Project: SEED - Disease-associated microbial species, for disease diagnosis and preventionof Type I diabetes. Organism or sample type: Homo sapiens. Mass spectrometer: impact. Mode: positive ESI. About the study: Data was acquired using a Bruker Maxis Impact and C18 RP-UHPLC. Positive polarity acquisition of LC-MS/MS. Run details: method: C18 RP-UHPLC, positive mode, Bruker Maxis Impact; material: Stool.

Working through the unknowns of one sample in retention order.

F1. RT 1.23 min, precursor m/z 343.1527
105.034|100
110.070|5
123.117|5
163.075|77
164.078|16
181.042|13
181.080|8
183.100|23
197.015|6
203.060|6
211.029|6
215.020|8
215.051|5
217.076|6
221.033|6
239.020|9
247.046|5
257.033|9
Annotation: Tentatively Di(propylene glycol) dibenzoate, CC(COCC(C)OC(=O)c1ccccc1)OC(=O)c1ccccc1 or a related isomer (C20H22O5, [M+H]+).
Peak assignments: 105.034 = C7H5O+ | 123.117 = C9H15+ | 163.075 = C10H11O2+ | 183.100 = C10H15O3+
Ranked candidates for C20H22O5 [M+H]+: Di(propylene glycol) dibenzoate, CC(COCC(C)OC(=O)c1ccccc1)OC(=O)c1ccccc1: 0.30 | 2-(2-benzoyloxypropoxy)propyl benzoate, CC(COC(=O)c1ccccc1)OCC(C)OC(=O)c1ccccc1: 0.20 | 3-(3-benzoyloxypropoxy)propyl benzoate, O=C(OCCCOCCCOC(=O)c1ccccc1)c1ccccc1: 0.10 | 3-(2-benzoyloxypropoxy)propyl benzoate, CC(COCCCOC(=O)c1ccccc1)OC(=O)c1ccccc1: 0.04 | none of these: 0.36

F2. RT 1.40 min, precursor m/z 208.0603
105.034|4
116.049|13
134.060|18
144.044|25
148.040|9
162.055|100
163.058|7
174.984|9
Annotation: C10H10NO4+; most likely C10H9NO4 as [M+H]+. No structure assigned. Class: Indoles and derivatives. A better scan would help confirm this.
Peak assignments: 105.034 = C7H5O+ | 116.049 = C8H6N+ | 134.060 = C8H8NO+ | 144.044 = C9H6NO+ | 148.040 = C8H6NO2+ | 162.055 = C9H8NO2+
Ranked candidates for C10H9NO4 [M+H]+: 2-(7-hydroxy-2-oxo-1,3-dihydroindol-3-yl)acetic acid, O=C(O)CC1C(=O)Nc2c(O)cccc21: 0.12 | 2-(6-hydroxy-2-oxo-1,3-dihydroindol-3-yl)acetic acid, O=C(O)CC1C(=O)Nc2cc(O)ccc21: 0.04 | 2-(5-hydroxy-2-oxo-1,3-dihydroindol-3-yl)acetic acid, O=C(O)CC1C(=O)Nc2ccc(O)cc21 (in silico): 0.03 | none of these: 0.81

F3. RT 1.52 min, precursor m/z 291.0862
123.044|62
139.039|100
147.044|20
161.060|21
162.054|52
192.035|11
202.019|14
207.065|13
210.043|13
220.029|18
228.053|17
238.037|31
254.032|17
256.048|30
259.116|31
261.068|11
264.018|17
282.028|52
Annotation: Likely epicatechin, Oc1cc(O)c2c(c1)OC(c1ccc(O)c(O)c1)C(O)C2 or a close isomer (C15H14O6, [M+H]+).
Peak assignments: 123.044 = C7H7O2+ | 139.039 = C7H7O3+ | 147.044 = C9H7O2+ | 161.060 = C10H9O2+ | 207.065 = C11H11O4+
Ranked candidates for C15H14O6 [M+H]+: epicatechin, Oc1cc(O)c2c(c1)OC(c1ccc(O)c(O)c1)C(O)C2: 0.49 | Oc1cc(O)c(CC2OC2c2ccc(O)c(O)c2)c(O)c1: 0.09 | 2-(2,3-dihydroxyphenyl)-3,4-dihydro-2H-chromene-3,5,7-triol, Oc1cc(O)c2c(c1)OC(c1cccc(O)c1O)C(O)C2: 0.05 | none of these: 0.37

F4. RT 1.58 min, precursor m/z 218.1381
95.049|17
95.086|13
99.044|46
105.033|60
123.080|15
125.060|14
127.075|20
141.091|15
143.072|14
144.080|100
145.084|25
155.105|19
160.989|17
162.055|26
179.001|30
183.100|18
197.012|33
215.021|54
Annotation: The ion is C10H20NO4+.

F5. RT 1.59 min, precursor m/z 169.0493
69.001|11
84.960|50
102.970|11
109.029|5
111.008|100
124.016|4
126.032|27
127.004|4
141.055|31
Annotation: [M+H]+ of C8H8O4; best candidate, uncertain: 2,6-Dimethoxyquinone, COC1=CC(=O)C=C(OC)C1=O. Class: Organooxygen compounds.
Peak assignments: 109.029 = C6H5O2+ | 111.008 = C5H3O3+ | 127.004 = C5H3O4+ | 141.055 = C7H9O3+
Ranked candidates for C8H8O4 [M+H]+: 2,6-Dimethoxyquinone, COC1=CC(=O)C=C(OC)C1=O: 0.59 | 2,5-Dimethoxy-1,4-benzoquinone, COC1=CC(=O)C(OC)=CC1=O: 0.14 | 4,5-dimethoxycyclohexa-3,5-diene-1,2-dione, COC1=CC(=O)C(=O)C=C1OC: 0.05 | 3,5-dimethoxycyclohexa-3,5-diene-1,2-dione, COC1=CC(=O)C(=O)C(OC)=C1: 0.04 | none of these: 0.18

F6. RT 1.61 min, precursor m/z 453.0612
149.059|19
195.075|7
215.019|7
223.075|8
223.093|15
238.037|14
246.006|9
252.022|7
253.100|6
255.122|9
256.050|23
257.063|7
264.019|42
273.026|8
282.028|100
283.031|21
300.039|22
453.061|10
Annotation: Ranked ion formulas (unconfirmed): C18H17N2O10S+ (score 0.15, explains 96%). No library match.

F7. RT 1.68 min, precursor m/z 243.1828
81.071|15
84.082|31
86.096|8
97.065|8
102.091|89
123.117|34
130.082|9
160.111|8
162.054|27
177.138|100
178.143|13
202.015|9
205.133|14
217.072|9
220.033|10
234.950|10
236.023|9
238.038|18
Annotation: Low-mass fragments fit 86.096 C5H12N+, 84.082 C5H10N+, 81.071 C6H9+. Often a marker: 84.082 (lysine or pipecolate immonium); isomers are possible. Ranked ion formulas (unconfirmed): C11H23N4O2+ (score 0.12, explains 56%). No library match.

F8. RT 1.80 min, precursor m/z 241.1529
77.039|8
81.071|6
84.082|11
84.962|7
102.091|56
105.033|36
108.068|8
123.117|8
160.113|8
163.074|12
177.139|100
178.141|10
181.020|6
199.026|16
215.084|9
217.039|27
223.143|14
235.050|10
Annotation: Mass differences fit H2O to 223.143. Ranked ion formulas (unconfirmed): C12H21N2O3+ (score 0.55, explains 66%). The first would be C12H20N2O3 as [M+H]+. If C12H21N2O3+: assigned ions: 223.143 C12H19N2O2+, 177.139 C11H17N2+, 163.074 C10H11O2+, 160.113 C11H14N+, 123.117 C9H15+, 105.033 C7H5O+, 102.091 C5H12NO+, 84.082 C5H10N+, 81.071 C6H9+, 77.039 C6H5+. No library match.

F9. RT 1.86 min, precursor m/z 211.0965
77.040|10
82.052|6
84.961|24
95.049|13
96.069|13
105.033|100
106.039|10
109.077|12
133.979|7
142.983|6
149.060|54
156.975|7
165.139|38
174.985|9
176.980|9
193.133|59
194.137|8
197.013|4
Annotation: C11H15O4+; most likely C11H14O4 as [M+H]+. No structure assigned.
Peak assignments: 77.040 = C6H5+ | 95.049 = C6H7O+ | 105.033 = C7H5O+ | 149.060 = C9H9O2+
Ranked candidates for C11H14O4 [M+H]+: 2-(2-Hydroxyethoxy)ethyl benzoate, O=C(OCCOCCO)c1ccccc1: 0.34 | 2-(1-hydroxyethoxy)ethyl benzoate, CC(O)OCCOC(=O)c1ccccc1: 0.03 | 2,2-dimethoxyethyl benzoate, COC(COC(=O)c1ccccc1)OC: 0.03 | 2-(methoxymethoxy)ethyl benzoate, COCOCCOC(=O)c1ccccc1: 0.03 | none of these: 0.57

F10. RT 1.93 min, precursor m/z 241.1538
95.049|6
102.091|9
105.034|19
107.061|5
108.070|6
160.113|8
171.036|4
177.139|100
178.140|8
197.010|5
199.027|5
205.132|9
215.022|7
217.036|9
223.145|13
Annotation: Mass differences fit H2O to 223.145, CH2O2 + H2O to 177.139. Ranked ion formulas (unconfirmed): C12H21N2O3+ (score 0.82, explains 64%). The first would be C12H20N2O3 as [M+H]+. If C12H21N2O3+: main product ions: 223.145 C12H19N2O2+, 205.132 C12H17N2O+, 177.139 C11H17N2+, 160.113 C11H14N+, 107.061 C6H7N2+, 105.034 C7H5O+, 102.091 C5H12NO+, 95.049 C6H7O+. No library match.

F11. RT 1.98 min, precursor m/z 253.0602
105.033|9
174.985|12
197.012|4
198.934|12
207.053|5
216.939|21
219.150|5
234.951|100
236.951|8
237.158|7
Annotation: Reads as iron adduct ion (FeC8H18N2O2Na+).

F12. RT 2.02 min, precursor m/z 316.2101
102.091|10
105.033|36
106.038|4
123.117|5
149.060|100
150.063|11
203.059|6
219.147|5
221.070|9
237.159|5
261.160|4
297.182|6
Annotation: Tentative composition C16H30NO5+.
Peak assignments: 105.033 = C7H5O+ | 123.117 = C9H15+ | 149.060 = C9H9O2+

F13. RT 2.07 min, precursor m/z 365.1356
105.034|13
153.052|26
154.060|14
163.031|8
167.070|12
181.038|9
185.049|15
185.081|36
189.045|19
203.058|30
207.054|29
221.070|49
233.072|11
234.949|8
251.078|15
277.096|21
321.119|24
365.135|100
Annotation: The ion is C20H22NaO5+. Another ion of the same compound would help confirm this. Much of the strong signal is not assigned to this ion.

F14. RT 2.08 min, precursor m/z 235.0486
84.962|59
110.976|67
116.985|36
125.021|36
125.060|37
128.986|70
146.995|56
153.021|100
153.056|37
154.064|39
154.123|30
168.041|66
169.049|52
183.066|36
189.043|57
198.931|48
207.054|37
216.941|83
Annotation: Mass differences fit CO to 207.054, CH2O2 to 189.043. No formula scored well. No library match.

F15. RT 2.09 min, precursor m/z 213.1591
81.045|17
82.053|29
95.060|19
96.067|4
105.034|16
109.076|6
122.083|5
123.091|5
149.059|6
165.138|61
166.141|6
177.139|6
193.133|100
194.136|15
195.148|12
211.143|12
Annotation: C11H21N2O2+; most likely C11H20N2O2 as [M+H]+. No structure assigned.
Peak assignments: 81.045 = C4H5N2+ | 95.060 = C5H7N2+ | 105.034 = C7H5O+ | 109.076 = C6H9N2+ | 123.091 = C7H11N2+ | 165.138 = C10H17N2+ | 177.139 = C11H17N2+ | 195.148 = C11H19N2O+
